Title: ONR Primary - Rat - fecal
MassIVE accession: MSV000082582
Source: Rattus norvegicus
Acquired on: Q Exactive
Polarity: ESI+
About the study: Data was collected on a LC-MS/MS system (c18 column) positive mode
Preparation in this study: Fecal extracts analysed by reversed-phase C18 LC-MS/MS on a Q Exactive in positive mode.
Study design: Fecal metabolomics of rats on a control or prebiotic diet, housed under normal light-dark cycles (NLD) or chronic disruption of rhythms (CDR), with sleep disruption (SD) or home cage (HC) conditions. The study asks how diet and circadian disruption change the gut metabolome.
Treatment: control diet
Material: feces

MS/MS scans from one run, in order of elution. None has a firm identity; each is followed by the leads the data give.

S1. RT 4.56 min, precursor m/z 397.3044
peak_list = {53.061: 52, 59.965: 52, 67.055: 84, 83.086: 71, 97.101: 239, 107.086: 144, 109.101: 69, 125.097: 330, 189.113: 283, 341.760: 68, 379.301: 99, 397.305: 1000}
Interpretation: Best ion formula, uncertain: C22H41N2O4+. A better scan would help confirm this. Confidence 0.78.
Annotated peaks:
397.305 C22H41N2O4+ precursor
189.113 C9H17O4+
125.097 C8H13O+
109.101 C8H13+
107.086 C8H11+
97.101 C7H13+
83.086 C6H11+
67.055 C5H7+

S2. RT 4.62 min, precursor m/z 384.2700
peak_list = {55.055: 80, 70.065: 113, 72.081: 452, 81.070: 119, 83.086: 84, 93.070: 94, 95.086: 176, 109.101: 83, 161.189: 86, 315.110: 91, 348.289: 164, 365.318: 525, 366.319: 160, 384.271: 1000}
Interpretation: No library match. No confident formula. Small ions: 109.101 C8H13+, 95.086 C7H11+, 93.070 C7H9+, 83.086 C6H11+, 81.070 C6H9+, 72.081 C4H10N+, 70.065 C4H8N+, 55.055 C4H7+. Possible markers: 70.065 (proline immonium).

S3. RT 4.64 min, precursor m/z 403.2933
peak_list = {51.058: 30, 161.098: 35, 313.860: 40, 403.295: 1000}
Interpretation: The ion is C22H40N2NaO3+. Another ion of the same compound would help confirm this.

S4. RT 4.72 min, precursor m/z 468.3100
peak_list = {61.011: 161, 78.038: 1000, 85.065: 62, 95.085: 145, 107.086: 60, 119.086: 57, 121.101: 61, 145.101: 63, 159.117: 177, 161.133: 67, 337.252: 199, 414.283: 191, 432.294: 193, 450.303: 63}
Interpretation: Best ion formula, uncertain: C29H42NO4+. Another ion of the same compound would help confirm this. Much of the strong signal is not assigned to this ion.

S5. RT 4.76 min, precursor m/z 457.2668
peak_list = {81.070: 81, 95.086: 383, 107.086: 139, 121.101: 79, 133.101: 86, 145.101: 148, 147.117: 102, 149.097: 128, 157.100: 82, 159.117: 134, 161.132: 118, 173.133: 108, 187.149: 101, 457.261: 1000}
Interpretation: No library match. No confident formula. Small ions: 173.133 C13H17+, 161.132 C12H17+, 159.117 C12H15+, 157.100 C12H13+, 149.097 C10H13O+, 147.117 C11H15+, 145.101 C11H13+, 133.101 C10H13+, 121.101 C9H13+, 107.086 C8H11+, 95.086 C7H11+, 81.070 C6H9+.

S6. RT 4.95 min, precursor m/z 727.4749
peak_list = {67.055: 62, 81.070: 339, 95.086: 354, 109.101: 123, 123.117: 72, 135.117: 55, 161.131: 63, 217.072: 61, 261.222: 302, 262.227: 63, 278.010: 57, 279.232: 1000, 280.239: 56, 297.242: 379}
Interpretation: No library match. No confident formula. Small ions: 135.117 C10H15+, 123.117 C9H15+, 109.101 C8H13+, 95.086 C7H11+, 81.070 C6H9+, 67.055 C5H7+.

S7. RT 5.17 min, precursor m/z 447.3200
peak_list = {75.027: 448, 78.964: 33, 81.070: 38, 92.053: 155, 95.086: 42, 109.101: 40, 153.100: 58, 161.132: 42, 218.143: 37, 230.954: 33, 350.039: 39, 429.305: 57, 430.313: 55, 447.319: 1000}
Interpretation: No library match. No confident formula. Small ions: 161.132 C12H17+, 109.101 C8H13+, 95.086 C7H11+, 81.070 C6H9+.

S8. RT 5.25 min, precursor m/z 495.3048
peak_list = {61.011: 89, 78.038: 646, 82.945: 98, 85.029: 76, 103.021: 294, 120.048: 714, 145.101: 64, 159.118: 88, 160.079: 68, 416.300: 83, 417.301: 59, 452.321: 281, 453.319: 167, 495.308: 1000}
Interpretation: Best ion formula, uncertain: C29H44NaO5+. Another ion of the same compound would help confirm this. Much of the strong signal is not assigned to this ion.

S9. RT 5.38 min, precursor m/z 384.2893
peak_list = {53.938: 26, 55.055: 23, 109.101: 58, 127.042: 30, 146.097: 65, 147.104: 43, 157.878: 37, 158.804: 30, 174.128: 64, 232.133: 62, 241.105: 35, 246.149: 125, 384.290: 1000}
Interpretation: C25H38NO2+; most likely C25H37NO2 as [M+H]+. No structure assigned. Confidence 0.77.
Annotated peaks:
384.290 C25H38NO2+ precursor
246.149 C15H20NO2+
232.133 C14H18NO2+
174.128 C12H16N+
147.104 C10H13N+•
146.097 C10H12N+
127.042 C9H5N+•
109.101 C8H13+
55.055 C4H7+
Structure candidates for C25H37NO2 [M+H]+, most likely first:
CC1(C)CCCC2(C)C1CCC1(C)c3cc(CCCC(=O)O)ncc3CCC12 (in silico): 19%
something else: 81%

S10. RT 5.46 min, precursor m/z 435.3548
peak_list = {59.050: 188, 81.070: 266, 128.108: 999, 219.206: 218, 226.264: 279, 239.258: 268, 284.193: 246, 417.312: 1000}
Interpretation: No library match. No confident formula. Small ions: 128.108 C7H14NO+, 81.070 C6H9+.

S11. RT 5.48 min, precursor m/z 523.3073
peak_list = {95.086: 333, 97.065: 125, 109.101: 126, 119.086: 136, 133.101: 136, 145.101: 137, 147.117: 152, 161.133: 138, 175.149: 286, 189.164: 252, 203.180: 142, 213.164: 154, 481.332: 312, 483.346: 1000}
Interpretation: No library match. No confident formula. Small ions: 161.133 C12H17+, 147.117 C11H15+, 145.101 C11H13+, 133.101 C10H13+, 119.086 C9H11+, 109.101 C8H13+, 97.065 C6H9O+, 95.086 C7H11+.

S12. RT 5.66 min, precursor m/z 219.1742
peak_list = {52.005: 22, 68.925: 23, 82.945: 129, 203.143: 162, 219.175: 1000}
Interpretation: The ion is C15H23O+.

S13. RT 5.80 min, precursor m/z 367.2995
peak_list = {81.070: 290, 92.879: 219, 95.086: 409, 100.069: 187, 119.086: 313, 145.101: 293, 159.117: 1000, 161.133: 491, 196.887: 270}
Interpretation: Best ion formula, uncertain: C26H39O+. Confidence 0.75.
Annotated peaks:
161.133 C12H17+
159.117 C12H15+
145.101 C11H13+
119.086 C9H11+
95.086 C7H11+
81.070 C6H9+

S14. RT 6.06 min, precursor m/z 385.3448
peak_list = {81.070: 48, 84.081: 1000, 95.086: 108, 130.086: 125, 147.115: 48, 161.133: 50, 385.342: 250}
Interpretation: C22H45N2O3+; most likely C22H44N2O3 as [M+H]+. No structure assigned. Class: Carboxylic acids and derivatives. Confidence 0.96.
Annotated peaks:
385.342 C22H45N2O3+ precursor
161.133 C12H17+
130.086 C6H12NO2+
95.086 C7H11+
84.081 C5H10N+
81.070 C6H9+
Structure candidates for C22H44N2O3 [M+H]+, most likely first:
2-amino-6-(hexadecanoylamino)hexanoic acid, CCCCCCCCCCCCCCCC(=O)NCCCCC(N)C(=O)O: 18%
Lys-C16:0, CCCCCCCCCCCCCCCC(=O)NC(CCCCN)C(=O)O: 12%
something else: 70%

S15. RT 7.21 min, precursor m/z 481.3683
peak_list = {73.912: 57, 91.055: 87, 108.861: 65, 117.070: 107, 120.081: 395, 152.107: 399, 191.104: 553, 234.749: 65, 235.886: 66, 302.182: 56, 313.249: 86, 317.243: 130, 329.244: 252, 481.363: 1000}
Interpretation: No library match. No confident formula. Small ions: 120.081 C8H10N+, 117.070 C9H9+, 91.055 C7H7+. Possible markers: 120.081 (phenylalanine immonium), 91.055 (benzyl or tropylium).

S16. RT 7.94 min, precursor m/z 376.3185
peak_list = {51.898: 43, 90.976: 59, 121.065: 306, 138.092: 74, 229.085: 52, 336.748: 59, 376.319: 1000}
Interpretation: C24H42NO2+; most likely C24H41NO2 as [M+H]+. No structure assigned. Confidence 0.79.
Annotated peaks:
376.319 C24H42NO2+ precursor
138.092 C8H12NO+
121.065 C8H9O+
Structure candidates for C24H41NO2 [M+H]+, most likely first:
N-[2-(4-hydroxyphenyl)ethyl]hexadecanamide, CCCCCCCCCCCCCCCC(=O)NCCc1ccc(O)cc1: 30%
something else: 70%
